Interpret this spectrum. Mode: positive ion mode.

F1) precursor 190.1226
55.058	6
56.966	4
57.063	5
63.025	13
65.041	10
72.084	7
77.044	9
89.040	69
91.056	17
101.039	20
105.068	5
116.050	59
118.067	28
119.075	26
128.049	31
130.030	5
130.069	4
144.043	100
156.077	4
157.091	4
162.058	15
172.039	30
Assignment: Best ion formula, uncertain: C12H16NO+. Possibly formed in the source. Retention time: 3.1 min.

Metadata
Source given for the study: vinegar
Instrument: Agilent 5977B,  TripleTOF5600
Material: commercial vinegar
Project: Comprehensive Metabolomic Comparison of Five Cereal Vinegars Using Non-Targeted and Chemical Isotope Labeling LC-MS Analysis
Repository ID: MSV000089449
